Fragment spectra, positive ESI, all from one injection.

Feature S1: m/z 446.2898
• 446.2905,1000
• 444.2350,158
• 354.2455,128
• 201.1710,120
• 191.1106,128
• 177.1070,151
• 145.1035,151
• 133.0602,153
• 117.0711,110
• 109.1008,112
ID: Tentative composition C26H40NO5+. A better scan would help confirm this. It comes off at 273 s.

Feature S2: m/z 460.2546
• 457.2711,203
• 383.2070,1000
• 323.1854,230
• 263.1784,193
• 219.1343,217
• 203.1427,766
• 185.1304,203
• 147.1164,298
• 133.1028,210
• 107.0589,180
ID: Tentative composition C22H38NO9+. A better scan would help confirm this. It comes off at 287 s.

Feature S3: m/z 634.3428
• 560.2775,396
• 559.2755,963 (C27H43O12+)
• 557.2966,601 (C28H45O11+)
• 497.2763,369
• 259.1689,705 (C17H23O2+)
• 257.1887,735 (C18H25O+)
• 199.1486,1000 (C15H19+)
• 171.1166,386 (C13H15+)
• 145.1013,379 (C11H13+)
• 119.0858,379 (C9H11+)
ID: Tentative composition C30H52NO13+. It comes off at 319 s.

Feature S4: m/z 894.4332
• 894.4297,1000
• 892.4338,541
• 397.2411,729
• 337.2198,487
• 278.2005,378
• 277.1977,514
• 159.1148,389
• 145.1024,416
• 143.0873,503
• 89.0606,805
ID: Tentative composition C41H68NO20+. Another ion of the same compound would help confirm this. It comes off at 344 s.

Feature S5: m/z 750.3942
• 748.4230,563
• 695.3127,347
• 674.3459,479 (C33H54O14+•)
• 673.3472,1000
• 433.2572,352 (C25H37O6+)
• 313.2197,587
• 311.2355,418 (C22H31O+)
• 253.1918,479
• 131.0851,441 (C10H11+)
• 129.0711,375
ID: Tentative composition C35H60NO16+. A better scan would help confirm this. It comes off at 345 s.

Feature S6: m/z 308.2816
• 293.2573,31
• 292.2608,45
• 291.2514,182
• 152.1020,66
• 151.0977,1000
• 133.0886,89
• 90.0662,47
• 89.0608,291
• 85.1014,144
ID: Tentative composition C16H38NO4+. Another ion of the same compound would help confirm this. It comes off at 351 s.

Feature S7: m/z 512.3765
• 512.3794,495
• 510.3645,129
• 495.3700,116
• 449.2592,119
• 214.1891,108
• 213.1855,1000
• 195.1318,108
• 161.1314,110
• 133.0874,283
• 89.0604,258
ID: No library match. No formula scored well. Fragments with one fitting formula: 161.1314 C12H17+, 89.0604 C4H9O2+. Possible markers: 89.0604 (polyethylene glycol unit). It comes off at 357 s.

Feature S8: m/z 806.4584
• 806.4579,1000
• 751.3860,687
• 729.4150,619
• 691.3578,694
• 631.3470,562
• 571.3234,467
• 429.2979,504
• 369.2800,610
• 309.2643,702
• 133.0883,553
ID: Tentative composition C39H68NO16+. A better scan would help confirm this. It comes off at 390 s.

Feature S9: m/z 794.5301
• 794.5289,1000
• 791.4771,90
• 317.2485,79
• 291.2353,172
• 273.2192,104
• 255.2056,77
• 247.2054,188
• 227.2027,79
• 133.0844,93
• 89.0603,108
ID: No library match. No formula scored well. Fragments with one fitting formula: 89.0603 C4H9O2+. Possible markers: 89.0603 (polyethylene glycol unit). It comes off at 404 s.

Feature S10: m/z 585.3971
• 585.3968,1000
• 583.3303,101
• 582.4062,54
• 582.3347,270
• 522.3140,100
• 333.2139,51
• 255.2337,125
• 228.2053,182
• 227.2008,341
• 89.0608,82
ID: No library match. No formula scored well. It comes off at 404 s.

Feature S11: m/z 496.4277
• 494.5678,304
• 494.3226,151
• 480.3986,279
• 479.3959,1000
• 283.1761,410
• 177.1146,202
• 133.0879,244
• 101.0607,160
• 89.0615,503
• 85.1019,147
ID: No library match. No formula scored well. Fragments with one fitting formula: 85.1019 C6H13+. It comes off at 436 s.

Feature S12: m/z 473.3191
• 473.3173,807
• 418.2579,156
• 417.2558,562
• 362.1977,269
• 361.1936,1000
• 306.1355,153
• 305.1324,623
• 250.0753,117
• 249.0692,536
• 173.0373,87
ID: C29H46O3P+; most likely C29H45O3P as [M+H]+. No structure assigned. It comes off at 504 s.

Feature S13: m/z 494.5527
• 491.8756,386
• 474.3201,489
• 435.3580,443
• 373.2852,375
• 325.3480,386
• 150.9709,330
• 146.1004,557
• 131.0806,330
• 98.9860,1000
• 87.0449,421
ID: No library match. No formula scored well. Fragments with one fitting formula: 131.0806 C5H11N2O2+. It comes off at 505 s.

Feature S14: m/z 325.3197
• 285.2990,161
• 284.2955,1000 (C18H38NO+)
ID: Tentative composition C20H41N2O+. A better scan would help confirm this. It comes off at 509 s.

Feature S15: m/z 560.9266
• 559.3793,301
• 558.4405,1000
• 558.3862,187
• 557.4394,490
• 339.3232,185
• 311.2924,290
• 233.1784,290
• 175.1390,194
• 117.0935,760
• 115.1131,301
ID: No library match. No formula scored well. It comes off at 512 s.

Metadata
Organism or sample type: Homo sapiens
MS platform: maXis
Study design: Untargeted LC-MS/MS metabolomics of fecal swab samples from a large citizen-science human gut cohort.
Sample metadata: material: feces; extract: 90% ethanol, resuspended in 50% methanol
Dataset: AmericanGut3K dataset
